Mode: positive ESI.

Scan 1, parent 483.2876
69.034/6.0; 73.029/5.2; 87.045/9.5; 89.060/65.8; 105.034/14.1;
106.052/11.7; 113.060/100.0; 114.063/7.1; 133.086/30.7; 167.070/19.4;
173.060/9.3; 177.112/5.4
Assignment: By mass alone: 113.060 C6H9O2+, 89.060 C4H9O2+, 87.045 C4H7O2+, 73.029 C3H5O2+, 69.034 C4H5O+. No formula scored well. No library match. RT = 13.2 min

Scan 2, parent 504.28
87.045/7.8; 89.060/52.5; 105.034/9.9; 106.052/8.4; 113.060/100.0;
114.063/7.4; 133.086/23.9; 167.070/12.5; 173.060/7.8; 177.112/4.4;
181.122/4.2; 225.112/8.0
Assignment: By mass alone: 113.060 C6H9O2+, 89.060 C4H9O2+, 87.045 C4H7O2+. No formula scored well. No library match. RT = 13.2 min

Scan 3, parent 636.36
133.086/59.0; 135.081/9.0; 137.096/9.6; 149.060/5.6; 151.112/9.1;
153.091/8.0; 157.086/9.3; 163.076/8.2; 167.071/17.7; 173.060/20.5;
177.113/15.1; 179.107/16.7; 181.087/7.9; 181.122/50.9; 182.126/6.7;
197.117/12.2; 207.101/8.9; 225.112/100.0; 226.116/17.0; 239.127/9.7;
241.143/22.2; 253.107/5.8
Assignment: By mass alone: 135.081 C9H11O+. No formula scored well. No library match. RT = 13.1 min

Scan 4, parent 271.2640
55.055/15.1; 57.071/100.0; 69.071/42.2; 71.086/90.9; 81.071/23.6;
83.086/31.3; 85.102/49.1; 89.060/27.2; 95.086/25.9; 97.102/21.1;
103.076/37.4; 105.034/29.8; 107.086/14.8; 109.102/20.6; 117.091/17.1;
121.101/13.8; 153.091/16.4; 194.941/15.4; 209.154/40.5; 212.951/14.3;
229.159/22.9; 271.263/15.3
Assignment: By mass alone: 117.091 C6H13O2+, 103.076 C5H11O2+, 97.102 C7H13+, 89.060 C4H9O2+, 85.102 C6H13+, 83.086 C6H11+, 71.086 C5H11+, 69.071 C5H9+, 57.071 C4H9+, 55.055 C4H7+. No formula scored well. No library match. RT = 13.2 min

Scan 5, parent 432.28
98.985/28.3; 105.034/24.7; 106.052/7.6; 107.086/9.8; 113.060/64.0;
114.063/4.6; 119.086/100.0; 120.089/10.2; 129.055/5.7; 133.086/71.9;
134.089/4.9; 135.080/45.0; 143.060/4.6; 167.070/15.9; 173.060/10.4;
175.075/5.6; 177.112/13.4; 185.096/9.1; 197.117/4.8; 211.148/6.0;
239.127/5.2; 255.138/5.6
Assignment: By mass alone: 119.086 C9H11+, 113.060 C6H9O2+, 107.086 C8H11+. No formula scored well. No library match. RT = 13.2 min

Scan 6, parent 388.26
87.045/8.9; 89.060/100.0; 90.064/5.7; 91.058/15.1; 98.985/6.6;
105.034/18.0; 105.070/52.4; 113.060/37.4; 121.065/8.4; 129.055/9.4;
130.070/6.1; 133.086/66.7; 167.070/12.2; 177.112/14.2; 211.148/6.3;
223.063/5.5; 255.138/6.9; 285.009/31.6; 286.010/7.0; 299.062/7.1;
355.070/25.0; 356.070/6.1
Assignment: By mass alone: 121.065 C8H9O+, 113.060 C6H9O2+, 105.070 C8H9+, 89.060 C4H9O2+, 87.045 C4H7O2+. No formula scored well. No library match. RT = 13.1 min

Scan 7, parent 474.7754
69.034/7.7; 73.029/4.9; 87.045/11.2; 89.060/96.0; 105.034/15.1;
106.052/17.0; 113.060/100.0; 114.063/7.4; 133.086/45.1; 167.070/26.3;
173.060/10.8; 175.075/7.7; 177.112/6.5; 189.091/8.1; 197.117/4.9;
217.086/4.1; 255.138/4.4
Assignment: By mass alone: 113.060 C6H9O2+, 89.060 C4H9O2+, 87.045 C4H7O2+, 69.034 C4H5O+. No formula scored well. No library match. RT = 13.2 min

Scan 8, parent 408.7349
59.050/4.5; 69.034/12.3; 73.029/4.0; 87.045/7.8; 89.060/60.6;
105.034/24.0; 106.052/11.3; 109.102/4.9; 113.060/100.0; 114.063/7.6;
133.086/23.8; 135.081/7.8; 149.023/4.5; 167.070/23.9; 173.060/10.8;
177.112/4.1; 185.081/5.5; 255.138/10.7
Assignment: By mass alone: 113.060 C6H9O2+, 89.060 C4H9O2+, 87.045 C4H7O2+, 69.034 C4H5O+. No formula scored well. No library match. RT = 13.1 min

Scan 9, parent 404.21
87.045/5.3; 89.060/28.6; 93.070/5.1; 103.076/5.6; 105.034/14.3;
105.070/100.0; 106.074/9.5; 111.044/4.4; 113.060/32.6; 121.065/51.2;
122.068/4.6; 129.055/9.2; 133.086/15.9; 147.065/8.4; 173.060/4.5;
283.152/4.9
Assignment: By mass alone: 121.065 C8H9O+, 113.060 C6H9O2+, 105.070 C8H9+, 103.076 C5H11O2+, 93.070 C7H9+, 89.060 C4H9O2+, 87.045 C4H7O2+. No formula scored well. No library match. RT = 13.2 min

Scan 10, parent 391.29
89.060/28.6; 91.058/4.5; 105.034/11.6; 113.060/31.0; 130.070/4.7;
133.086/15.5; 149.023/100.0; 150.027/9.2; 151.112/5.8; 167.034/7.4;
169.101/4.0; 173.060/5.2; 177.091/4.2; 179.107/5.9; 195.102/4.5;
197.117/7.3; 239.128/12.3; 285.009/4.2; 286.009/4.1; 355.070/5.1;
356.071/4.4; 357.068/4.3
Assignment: By mass alone: 113.060 C6H9O2+, 89.060 C4H9O2+. No formula scored well. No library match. RT = 13.3 min

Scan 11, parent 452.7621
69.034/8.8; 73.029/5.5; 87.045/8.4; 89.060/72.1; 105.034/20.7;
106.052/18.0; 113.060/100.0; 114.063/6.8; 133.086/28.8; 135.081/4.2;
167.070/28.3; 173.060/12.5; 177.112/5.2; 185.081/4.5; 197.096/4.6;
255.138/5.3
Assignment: By mass alone: 113.060 C6H9O2+, 89.060 C4H9O2+, 87.045 C4H7O2+, 73.029 C3H5O2+, 69.034 C4H5O+. No formula scored well. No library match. RT = 13.2 min

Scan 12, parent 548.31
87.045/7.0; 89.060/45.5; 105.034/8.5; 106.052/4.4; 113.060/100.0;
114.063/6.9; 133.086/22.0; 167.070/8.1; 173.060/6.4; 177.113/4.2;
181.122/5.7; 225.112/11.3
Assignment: By mass alone: 113.060 C6H9O2+, 89.060 C4H9O2+, 87.045 C4H7O2+. No formula scored well. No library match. RT = 13.2 min

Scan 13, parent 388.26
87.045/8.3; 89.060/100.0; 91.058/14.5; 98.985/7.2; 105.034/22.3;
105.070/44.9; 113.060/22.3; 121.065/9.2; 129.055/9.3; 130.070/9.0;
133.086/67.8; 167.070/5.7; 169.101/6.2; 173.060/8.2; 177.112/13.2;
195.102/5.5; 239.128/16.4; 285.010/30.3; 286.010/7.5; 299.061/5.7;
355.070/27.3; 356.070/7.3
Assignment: Likely siloxane background ion. This scan alone may not settle the call. (p = 0.93). RT = 13.3 min

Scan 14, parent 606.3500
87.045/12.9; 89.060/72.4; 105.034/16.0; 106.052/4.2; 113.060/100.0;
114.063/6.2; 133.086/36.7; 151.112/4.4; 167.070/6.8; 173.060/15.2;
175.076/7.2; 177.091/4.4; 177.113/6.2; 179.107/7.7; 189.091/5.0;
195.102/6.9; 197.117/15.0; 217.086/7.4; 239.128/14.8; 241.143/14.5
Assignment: By mass alone: 113.060 C6H9O2+, 89.060 C4H9O2+, 87.045 C4H7O2+. No formula scored well. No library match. RT = 13.3 min

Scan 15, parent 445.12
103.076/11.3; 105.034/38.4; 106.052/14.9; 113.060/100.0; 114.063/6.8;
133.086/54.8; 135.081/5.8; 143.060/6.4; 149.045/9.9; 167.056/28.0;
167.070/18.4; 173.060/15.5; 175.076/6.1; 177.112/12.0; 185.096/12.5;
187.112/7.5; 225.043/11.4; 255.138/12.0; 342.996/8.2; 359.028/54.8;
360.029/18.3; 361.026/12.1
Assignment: Likely siloxane background ion. This scan alone may not settle the call. (p = 0.93). RT = 13.2 min

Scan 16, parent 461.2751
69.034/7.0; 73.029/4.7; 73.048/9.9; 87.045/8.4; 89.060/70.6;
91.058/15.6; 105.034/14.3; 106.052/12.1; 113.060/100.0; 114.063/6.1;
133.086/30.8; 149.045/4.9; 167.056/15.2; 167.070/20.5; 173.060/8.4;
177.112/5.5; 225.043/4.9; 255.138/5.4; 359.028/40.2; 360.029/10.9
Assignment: By mass alone: 113.060 C6H9O2+, 89.060 C4H9O2+, 87.045 C4H7O2+, 69.034 C4H5O+. No formula scored well. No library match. RT = 13.2 min

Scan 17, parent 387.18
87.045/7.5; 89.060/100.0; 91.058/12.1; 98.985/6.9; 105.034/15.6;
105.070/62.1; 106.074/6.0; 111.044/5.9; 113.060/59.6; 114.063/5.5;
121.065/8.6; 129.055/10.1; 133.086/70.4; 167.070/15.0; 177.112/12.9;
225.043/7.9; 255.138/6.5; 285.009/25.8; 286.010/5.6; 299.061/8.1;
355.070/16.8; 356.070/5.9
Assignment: By mass alone: 121.065 C8H9O+, 113.060 C6H9O2+, 111.044 C6H7O2+, 105.070 C8H9+, 89.060 C4H9O2+, 87.045 C4H7O2+. No formula scored well. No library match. RT = 13.1 min

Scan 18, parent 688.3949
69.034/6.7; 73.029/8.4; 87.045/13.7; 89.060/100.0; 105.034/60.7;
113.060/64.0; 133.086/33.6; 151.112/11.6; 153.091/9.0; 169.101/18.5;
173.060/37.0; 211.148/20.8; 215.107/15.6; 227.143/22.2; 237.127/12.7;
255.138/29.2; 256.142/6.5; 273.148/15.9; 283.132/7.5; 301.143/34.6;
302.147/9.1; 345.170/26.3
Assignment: By mass alone: 113.060 C6H9O2+, 89.060 C4H9O2+, 87.045 C4H7O2+, 73.029 C3H5O2+, 69.034 C4H5O+. No formula scored well. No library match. RT = 13.2 min

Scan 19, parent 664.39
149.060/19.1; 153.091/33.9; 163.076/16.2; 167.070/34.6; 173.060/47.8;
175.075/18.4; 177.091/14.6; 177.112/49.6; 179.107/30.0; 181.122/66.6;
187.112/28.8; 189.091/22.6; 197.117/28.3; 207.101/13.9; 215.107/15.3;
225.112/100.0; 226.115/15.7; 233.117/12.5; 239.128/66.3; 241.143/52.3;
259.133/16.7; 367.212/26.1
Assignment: No formula scored well. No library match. RT = 13.1 min

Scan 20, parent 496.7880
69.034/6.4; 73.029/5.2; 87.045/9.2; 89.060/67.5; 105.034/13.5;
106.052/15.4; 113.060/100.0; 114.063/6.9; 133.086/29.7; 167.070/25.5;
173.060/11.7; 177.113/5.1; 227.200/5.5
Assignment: By mass alone: 113.060 C6H9O2+, 89.060 C4H9O2+, 87.045 C4H7O2+, 73.029 C3H5O2+, 69.034 C4H5O+. No formula scored well. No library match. RT = 13.2 min

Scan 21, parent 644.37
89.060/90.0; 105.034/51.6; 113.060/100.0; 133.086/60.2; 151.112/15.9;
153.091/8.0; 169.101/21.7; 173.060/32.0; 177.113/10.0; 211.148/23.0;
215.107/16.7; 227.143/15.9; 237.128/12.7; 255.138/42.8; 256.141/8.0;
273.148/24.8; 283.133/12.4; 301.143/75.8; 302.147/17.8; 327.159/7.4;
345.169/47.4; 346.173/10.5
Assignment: By mass alone: 113.060 C6H9O2+, 89.060 C4H9O2+. No formula scored well. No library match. RT = 13.2 min

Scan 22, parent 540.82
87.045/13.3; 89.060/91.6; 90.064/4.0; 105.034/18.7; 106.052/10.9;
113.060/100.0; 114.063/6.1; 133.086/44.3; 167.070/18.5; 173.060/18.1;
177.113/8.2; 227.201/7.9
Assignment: By mass alone: 113.060 C6H9O2+, 89.060 C4H9O2+, 87.045 C4H7O2+. No formula scored well. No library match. RT = 13.2 min

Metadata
Organism: Theonella swinhoei
Acquired on: Q Exactive
Study design: Extracts of Theonella swinhoei (white chemotype) sponges from Israel and Japan were analysed by LC-MS to study production of theonellamide peptides. Runs cover whole sponge, separated cell fractions and different extraction or acquisition settings.
Preparation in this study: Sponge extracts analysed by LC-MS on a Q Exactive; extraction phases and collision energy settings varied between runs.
Title: Theonella swinhoei (white chemotype)
Repository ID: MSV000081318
